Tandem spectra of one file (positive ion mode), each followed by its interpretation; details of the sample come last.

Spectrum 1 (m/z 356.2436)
125.0968;5(C8H13O+) 146.0284;3 154.1234;4(C9H16NO+) 161.0965;15(C11H13O+) 209.1179;77(C12H17O3+) 237.1126;100 249.1846;27(C16H25O2+) 255.1230;34(C13H19O5+) 293.1747;22(C17H25O4+) 311.1854;66(C17H27O5+)
Result: Likely formula C19H30O5 ([M+NH4]+, ion C19H34NO5+). RT 9.3 min.

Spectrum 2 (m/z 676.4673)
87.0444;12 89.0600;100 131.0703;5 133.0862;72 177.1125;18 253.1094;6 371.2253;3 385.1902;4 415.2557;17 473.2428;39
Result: By mass alone: 133.0862 C6H13O3+, 89.0600 C4H9O2+, 87.0444 C4H7O2+. Possible markers: 133.0862 (polyethylene glycol unit), 89.0600 (polyethylene glycol unit). RT 9.3 min.

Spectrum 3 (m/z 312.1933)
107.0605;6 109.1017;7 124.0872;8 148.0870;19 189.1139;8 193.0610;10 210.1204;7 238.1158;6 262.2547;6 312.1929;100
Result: By mass alone: 148.0870 C8H10N3+, 124.0872 C6H10N3+, 109.1017 C8H13+, 107.0605 C6H7N2+. RT 9.4 min.

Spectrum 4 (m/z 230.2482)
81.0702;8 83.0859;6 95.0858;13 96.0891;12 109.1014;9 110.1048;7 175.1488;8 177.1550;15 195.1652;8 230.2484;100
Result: Composition C14H32NO+; not identified further. RT 9.4 min.

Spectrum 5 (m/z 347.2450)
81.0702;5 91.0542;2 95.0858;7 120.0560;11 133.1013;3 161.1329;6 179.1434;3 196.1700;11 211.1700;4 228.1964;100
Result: By mass alone: 161.1329 C12H17+, 120.0560 C6H6N3+, 95.0858 C7H11+. Tentative formulas, best first: C19H31N4O2+ (100% of fragment height). RT 9.5 min.

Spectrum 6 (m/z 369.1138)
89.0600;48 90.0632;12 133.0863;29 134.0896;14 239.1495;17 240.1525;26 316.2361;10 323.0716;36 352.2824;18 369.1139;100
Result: Losses from the precursor: C2H6O to 323.0716. By mass alone: 133.0863 C6H13O3+, 89.0600 C4H9O2+. Possible markers: 133.0863 (polyethylene glycol unit), 89.0600 (polyethylene glycol unit). RT 9.5 min.

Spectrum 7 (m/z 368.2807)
89.0600;100 133.0862;51 151.0970;4(C6H15O4+) 157.1593;4 177.1125;10 201.1851;9(C12H25O2+) 239.1493;21 315.2323;6(C21H31O2+) 333.2412;5 351.2753;41
Result: Ion formula probably C21H38NO4+. RT 9.6 min.

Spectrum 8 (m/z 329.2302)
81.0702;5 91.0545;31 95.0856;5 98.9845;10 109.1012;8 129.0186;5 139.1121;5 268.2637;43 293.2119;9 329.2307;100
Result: Composition C16H34NaO5+; not identified further. Another ion of the same compound would help confirm this. RT 9.6 min.

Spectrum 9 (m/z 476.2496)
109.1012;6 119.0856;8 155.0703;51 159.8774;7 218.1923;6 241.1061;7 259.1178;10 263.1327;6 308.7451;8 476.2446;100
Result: By mass alone: 155.0703 C8H11O3+, 119.0856 C9H11+, 109.1012 C8H13+. RT 9.6 min.

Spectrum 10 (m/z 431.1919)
87.0444;21(C4H7O2+) 90.9772;4 109.1018;3 110.9615;3 155.0706;100(C8H11O3+) 173.0811;5(C8H13O4+) 241.1056;3 259.1179;3 298.2731;3 431.1919;4(C20H31O10+ precursor)
Result: Tentatively CC1CC(=O)OC(C)CC(=O)OC(C)CC(=O)OC(C)CC(=O)OC(C)CC(=O)O1 (C20H30O10, [M+H]+). RT 9.7 min.
Chance of each structure for C20H30O10 [M+H]+: CC1CC(=O)OC(C)CC(=O)OC(C)CC(=O)OC(C)CC(=O)OC(C)CC(=O)O1 (0.50); not listed (0.50)

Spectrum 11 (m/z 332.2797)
83.0859;15(C6H11+) 93.0701;12(C7H9+) 95.0857;41(C7H11+) 107.0858;26(C8H11+) 109.1014;29(C8H13+) 121.1014;24(C9H13+) 135.1170;100(C10H15+) 149.1328;14(C11H17+) 153.1278;24(C10H17O+) 191.1797;45
Result: Likely formula C18H34O4 ([M+NH4]+, ion C18H38NO4+). RT 9.7 min.
Chance of each structure for C18H34O4 [M+NH4]+: CC(C)CC(C)(C#CC(C)(CC(C)C)OCCO)OCCO (0.29); not listed (0.71)

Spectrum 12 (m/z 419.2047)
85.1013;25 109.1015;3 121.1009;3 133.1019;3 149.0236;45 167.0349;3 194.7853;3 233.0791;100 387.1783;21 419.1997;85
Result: Losses from the precursor: CH4O to 387.1783. By mass alone: 85.1013 C6H13+. RT 9.7 min.

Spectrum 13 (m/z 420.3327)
89.0600;4 107.0494;4(C7H7O+) 133.0861;3 135.0807;66(C9H11O+) 135.1170;8(C10H15+) 175.1122;22(C12H15O+) 193.1227;100(C12H17O2+) 195.1230;11(C8H19O5+) 251.1645;27 309.1841;5
Result: Ion formula probably C22H46NO6+. RT 9.7 min.

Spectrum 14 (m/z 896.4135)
87.0443;10(C4H7O2+) 155.0706;100(C8H11O3+) 173.0813;10(C8H13O4+) 191.0914;2 241.1071;14(C12H17O5+) 259.1181;15(C12H19O6+) 327.1436;2 345.1558;13(C16H25O8+) 412.1649;2 431.1928;3
Result: Likely CC(O)CC(=O)OC(C)CC(=O)OC(C)CC(=O)OC(C)CC(=O)OC(C)CC(=O)OC(C)CC(=O)OC(C)CC(=O)OC(C)CC(=O)OC(C)CC(=O)OC(C)CC(=O)O (C40H62O21, [M+NH4]+). RT 9.8 min.
Chance of each structure for C40H62O21 [M+NH4]+: CC(O)CC(=O)OC(C)CC(=O)OC(C)CC(=O)OC(C)CC(=O)OC(C)CC(=O)OC(C)CC(=O)OC(C)CC(=O)OC(C)CC(=O)OC(C)CC(=O)OC(C)CC(=O)O (0.71); not listed (0.29)

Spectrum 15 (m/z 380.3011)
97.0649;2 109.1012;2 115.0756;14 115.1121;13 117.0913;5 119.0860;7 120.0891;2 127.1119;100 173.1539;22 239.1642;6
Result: Tentative formulas, best first: C19H42NO6+ (80% of fragment height). The first would be C19H38O6 as [M+NH4]+. Assuming C19H42NO6+: main product ions: 173.1539 C10H21O2+, 127.1119 C8H15O+, 119.0860 C9H11+, 117.0913 C6H13O2+, 115.1121 C7H15O+, 115.0756 C6H11O2+. RT 9.9 min.

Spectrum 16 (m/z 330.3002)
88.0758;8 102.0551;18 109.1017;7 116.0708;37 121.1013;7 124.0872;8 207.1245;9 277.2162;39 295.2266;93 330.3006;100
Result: By mass alone: 124.0872 C6H10N3+, 121.1013 C9H13+, 116.0708 C5H10NO2+, 109.1017 C8H13+, 102.0551 C4H8NO2+, 88.0758 C4H10NO+. RT 9.9 min.

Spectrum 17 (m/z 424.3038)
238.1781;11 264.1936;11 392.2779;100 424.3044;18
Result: Losses from the precursor: CH4O to 392.2779. Tentative formulas, best first: C22H43NNaO5+ (94% of fragment height). RT 9.9 min.

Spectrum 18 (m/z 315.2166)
81.0702;41(C6H9+) 95.0856;39(C7H11+) 101.0599;36(C5H9O2+) 111.0443;100(C6H7O2+) 115.0754;21(C6H11O2+) 129.0548;60(C6H9O3+) 143.0705;22(C7H11O3+) 149.0600;40(C9H9O2+) 161.0813;21(C7H13O4+) 297.2979;54
Result: Likely formula C17H30O5 ([M+H]+, ion C17H31O5+). RT 10.0 min.

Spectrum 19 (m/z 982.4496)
87.0443;9(C4H7O2+) 155.0705;100(C8H11O3+) 173.0811;9(C8H13O4+) 241.1074;20(C12H17O5+) 259.1173;13(C12H19O6+) 327.1440;6(C16H23O7+) 345.1544;12(C16H25O8+) 431.1928;5(C20H31O10+)
Result: Likely formula C44H68O23 ([M+NH4]+, ion C44H72NO23+). RT 10.0 min.
Chance of each structure for C44H68O23 [M+NH4]+: CC(O)CC(=O)OC(C)CC(=O)OC(C)CC(=O)OC(C)CC(=O)OC(C)CC(=O)OC(C)CC(=O)OC(C)CC(=O)OC(C)CC(=O)OC(C)CC(=O)OC(C)CC(=O)OC(C)CC(=O)O (in silico) (0.20); not listed (0.80)

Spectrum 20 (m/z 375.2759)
81.0702;4(C6H9+) 83.0857;3 95.0859;7(C7H11+) 109.1013;6(C8H13+) 111.1171;5(C8H15+) 134.0714;44(C7H8N3+) 175.1485;5(C13H19+) 210.1855;16(C13H24NO+) 225.1858;4 242.2117;100(C14H28NO2+)
Result: Ion formula probably C21H35N4O2+. RT 10.1 min.

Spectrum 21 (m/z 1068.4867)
87.0443;7(C4H7O2+) 155.0705;100(C8H11O3+) 173.0816;7(C8H13O4+) 241.1066;16(C12H17O5+) 259.1177;10(C12H19O6+) 327.1450;3 345.1547;10(C16H25O8+) 1054.0343;2
Result: Likely formula C48H74O25 ([M+NH4]+, ion C48H78NO25+). RT 10.1 min.
Chance of each structure for C48H74O25 [M+NH4]+: CC(O)CC(=O)OC(C)CC(=O)OC(C)CC(=O)OC(C)CC(=O)OC(C)CC(=O)OC(C)CC(=O)OC(C)CC(=O)OC(C)CC(=O)OC(C)CC(=O)OC(C)CC(=O)OC(C)CC(=O)OC(C)CC(=O)O (in silico) (0.21); not listed (0.79)

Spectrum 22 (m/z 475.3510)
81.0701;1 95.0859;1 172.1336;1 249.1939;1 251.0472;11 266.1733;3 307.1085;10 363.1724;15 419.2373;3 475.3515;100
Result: Ion formula probably C26H48N2NaO4+. Another ion of the same compound would help confirm this. RT 10.1 min.

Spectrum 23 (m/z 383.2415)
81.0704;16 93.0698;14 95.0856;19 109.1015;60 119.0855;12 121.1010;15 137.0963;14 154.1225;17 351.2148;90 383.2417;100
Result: Losses from the precursor: CH4O to 351.2148. By mass alone: 137.0963 C9H13O+, 121.1010 C9H13+, 119.0855 C9H11+, 109.1015 C8H13+, 95.0856 C7H11+, 93.0698 C7H9+, 81.0704 C6H9+. RT 10.1 min.

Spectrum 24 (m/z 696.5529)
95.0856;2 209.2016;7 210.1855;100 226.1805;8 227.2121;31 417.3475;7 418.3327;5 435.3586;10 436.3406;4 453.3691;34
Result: Tentative formulas, best first: C39H74N3O7+ (97% of fragment height). RT 10.1 min.

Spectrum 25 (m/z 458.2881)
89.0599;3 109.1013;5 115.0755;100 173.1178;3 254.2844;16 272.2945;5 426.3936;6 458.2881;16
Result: By mass alone: 115.0755 C6H11O2+. Tentative formulas, best first: C20H45NO8P+ (92% of fragment height). RT 10.2 min.

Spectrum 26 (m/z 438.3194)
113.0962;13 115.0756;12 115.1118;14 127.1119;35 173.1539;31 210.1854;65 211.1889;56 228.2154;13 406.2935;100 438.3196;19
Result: Losses from the precursor: CH4O to 406.2935. By mass alone: 173.1539 C10H21O2+, 127.1119 C8H15O+, 115.1118 C7H15O+, 115.0756 C6H11O2+, 113.0962 C7H13O+. RT 10.2 min.

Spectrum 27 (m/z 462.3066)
83.0858;3 97.1013;14(C7H13+) 107.0857;4(C8H11+) 109.1012;3 125.0963;20(C8H13O+) 171.1017;8(C9H15O3+) 189.1123;28(C9H17O4+) 227.1282;42(C12H19O4+) 235.1099;10 245.1385;100(C12H21O5+)
Result: Ion formula probably C23H44NO8+. RT 10.2 min.

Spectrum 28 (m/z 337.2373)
81.0701;7(C6H9+) 149.0236;100(C8H5O3+) 207.0291;49 255.1745;9(C18H23O+) 258.1857;8 273.1848;17(C18H25O2+) 301.2163;5(C20H29O2+) 319.2272;7(C20H31O3+) 320.2216;6 337.2361;10(C20H33O4+ precursor)
Result: Likely formula C20H32O4 ([M+H]+, ion C20H33O4+). RT 10.2 min.

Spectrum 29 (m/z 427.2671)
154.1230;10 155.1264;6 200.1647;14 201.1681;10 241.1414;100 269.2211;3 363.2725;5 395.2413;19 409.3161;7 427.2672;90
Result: Losses from the precursor: CH4O to 395.2413. By mass alone: 154.1230 C9H16NO+. RT 10.2 min.

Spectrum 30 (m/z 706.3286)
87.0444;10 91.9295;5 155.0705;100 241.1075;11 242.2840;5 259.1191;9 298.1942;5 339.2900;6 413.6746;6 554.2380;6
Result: Tentative formulas, best first: C32H52NO16+ (82% of fragment height). The first would be C32H48O16 as [M+NH4]+. Assuming C32H52NO16+: main product ions: 339.2900 C21H39O3+, 259.1191 C12H19O6+, 242.2840 C16H36N+, 241.1075 C12H17O5+, 155.0705 C8H11O3+, 87.0444 C4H7O2+. RT 10.3 min.

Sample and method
Instrument: Q-Exactive
Sample metadata: method: Q-Exactive LC-MS/MS; run type: blank
Study: DOM Scripps Pier - 02162016
